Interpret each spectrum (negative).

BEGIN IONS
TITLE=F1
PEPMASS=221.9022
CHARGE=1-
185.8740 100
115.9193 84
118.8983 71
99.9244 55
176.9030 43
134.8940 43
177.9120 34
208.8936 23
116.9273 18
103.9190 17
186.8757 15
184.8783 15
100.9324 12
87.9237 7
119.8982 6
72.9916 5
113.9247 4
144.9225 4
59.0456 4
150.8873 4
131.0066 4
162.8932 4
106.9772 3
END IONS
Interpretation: Likely inorganic or metal-containing ion. Confidence 0.80. Elutes at 26.7 min. Energy setting: 30.

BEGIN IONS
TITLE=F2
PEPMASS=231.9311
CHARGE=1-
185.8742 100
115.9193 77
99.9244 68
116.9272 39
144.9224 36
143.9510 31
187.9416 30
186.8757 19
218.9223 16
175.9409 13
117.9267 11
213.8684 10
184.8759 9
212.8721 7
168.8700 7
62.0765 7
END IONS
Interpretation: Likely inorganic or metal-containing ion. Confidence 0.80. Elutes at 26.6 min. Energy setting: 30.

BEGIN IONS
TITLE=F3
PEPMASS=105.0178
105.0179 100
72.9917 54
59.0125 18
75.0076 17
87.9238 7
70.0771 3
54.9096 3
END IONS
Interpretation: Losses from the precursor: CH2O to 75.0076, CH4O to 72.9917, CH2O2 to 59.0125. Elutes at 27.0 min. Energy setting: 30.

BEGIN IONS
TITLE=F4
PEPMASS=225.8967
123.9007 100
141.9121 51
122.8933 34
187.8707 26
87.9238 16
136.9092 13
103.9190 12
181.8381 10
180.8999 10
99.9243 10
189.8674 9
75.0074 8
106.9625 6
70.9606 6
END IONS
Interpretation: Likely inorganic or metal-containing ion. Confidence 0.80. Elutes at 26.5 min. Energy setting: 30.

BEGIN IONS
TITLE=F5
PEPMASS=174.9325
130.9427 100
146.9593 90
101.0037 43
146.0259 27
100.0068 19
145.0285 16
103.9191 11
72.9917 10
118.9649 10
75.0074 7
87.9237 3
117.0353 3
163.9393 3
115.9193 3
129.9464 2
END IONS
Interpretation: Reads as iron adduct ion (FeC2N4ONa-). Confidence 0.77. Elutes at 27.1 min. Energy setting: 30.

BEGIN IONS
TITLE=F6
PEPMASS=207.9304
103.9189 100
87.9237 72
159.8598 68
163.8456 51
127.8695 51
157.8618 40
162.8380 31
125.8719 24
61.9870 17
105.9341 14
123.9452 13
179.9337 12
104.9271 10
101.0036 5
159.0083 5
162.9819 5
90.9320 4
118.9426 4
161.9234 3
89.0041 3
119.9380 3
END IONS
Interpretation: Likely inorganic or metal-containing ion. Confidence 0.80. Elutes at 26.8 min. Energy setting: 30.

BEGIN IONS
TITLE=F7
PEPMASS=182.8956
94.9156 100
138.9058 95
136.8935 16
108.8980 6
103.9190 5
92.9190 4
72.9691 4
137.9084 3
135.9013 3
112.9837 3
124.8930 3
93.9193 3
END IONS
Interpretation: Likely inorganic or metal-containing ion. Confidence 0.80. Elutes at 26.6 min. Energy setting: 30.

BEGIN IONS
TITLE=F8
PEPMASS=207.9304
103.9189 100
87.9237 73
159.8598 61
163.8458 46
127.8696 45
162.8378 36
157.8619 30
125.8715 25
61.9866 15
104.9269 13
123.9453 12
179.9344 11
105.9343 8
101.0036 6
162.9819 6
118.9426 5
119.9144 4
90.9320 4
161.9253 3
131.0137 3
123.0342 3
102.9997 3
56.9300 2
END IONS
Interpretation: Likely inorganic or metal-containing ion. Confidence 0.80. Elutes at 27.2 min. Energy setting: 30.

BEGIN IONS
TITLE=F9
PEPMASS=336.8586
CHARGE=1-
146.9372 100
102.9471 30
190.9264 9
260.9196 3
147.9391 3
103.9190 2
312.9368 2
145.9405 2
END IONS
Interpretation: Likely inorganic or metal-containing ion. Confidence 0.80. Elutes at 27.2 min. Energy setting: 30.

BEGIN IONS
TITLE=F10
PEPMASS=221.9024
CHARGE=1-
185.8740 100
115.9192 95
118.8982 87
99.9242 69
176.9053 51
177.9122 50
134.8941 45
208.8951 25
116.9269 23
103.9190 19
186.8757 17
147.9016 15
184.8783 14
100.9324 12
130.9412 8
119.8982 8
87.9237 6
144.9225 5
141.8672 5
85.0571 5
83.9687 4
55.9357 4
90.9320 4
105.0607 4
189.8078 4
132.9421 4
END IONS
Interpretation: Likely inorganic or metal-containing ion. Confidence 0.80. Elutes at 27.0 min. Energy setting: 30.

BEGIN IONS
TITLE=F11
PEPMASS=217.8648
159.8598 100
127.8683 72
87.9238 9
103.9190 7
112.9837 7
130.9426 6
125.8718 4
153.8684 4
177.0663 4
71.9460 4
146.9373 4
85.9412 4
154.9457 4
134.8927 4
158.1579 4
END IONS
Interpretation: Likely inorganic or metal-containing ion. Confidence 0.80. Elutes at 26.5 min. Energy setting: 30.

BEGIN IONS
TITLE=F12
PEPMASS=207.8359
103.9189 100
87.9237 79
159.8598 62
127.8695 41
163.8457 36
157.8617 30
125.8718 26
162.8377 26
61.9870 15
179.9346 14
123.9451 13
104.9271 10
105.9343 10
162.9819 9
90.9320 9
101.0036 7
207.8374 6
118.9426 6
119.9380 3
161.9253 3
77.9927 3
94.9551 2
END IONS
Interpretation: Likely inorganic or metal-containing ion. Confidence 0.80. Elutes at 26.5 min. Energy setting: 30.

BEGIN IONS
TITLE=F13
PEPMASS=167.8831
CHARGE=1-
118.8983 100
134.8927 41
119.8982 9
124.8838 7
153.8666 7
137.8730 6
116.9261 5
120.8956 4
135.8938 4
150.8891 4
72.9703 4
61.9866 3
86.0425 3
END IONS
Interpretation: Likely inorganic or metal-containing ion. Confidence 0.80. Elutes at 26.6 min. Energy setting: 30.

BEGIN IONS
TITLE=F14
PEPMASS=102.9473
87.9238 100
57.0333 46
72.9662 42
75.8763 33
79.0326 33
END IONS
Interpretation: Likely inorganic or metal-containing ion. Confidence 0.65. Elutes at 27.2 min. Energy setting: 30.

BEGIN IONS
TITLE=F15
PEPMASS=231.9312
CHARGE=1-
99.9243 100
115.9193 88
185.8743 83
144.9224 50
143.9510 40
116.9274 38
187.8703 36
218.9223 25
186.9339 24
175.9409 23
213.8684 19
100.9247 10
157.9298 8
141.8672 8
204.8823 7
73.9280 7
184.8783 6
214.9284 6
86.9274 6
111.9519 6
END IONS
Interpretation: Likely inorganic or metal-containing ion. Confidence 0.80. Elutes at 27.1 min. Energy setting: 30.

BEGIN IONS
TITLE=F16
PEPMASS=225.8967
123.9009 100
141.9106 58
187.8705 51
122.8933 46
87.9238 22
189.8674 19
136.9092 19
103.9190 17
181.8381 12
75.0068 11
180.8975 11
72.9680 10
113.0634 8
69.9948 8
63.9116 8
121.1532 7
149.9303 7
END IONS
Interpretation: Likely inorganic or metal-containing ion. Confidence 0.80. Elutes at 27.1 min. Energy setting: 30.

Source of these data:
Organism or sample type: Homo sapiens
MS platform: Agilent 6545 QTOF
Genotype: KDM2B knockdown (shKDM2B)
Strain: MDA-MB-231
Material: breast cancer cells
Extract: 80% methanol
This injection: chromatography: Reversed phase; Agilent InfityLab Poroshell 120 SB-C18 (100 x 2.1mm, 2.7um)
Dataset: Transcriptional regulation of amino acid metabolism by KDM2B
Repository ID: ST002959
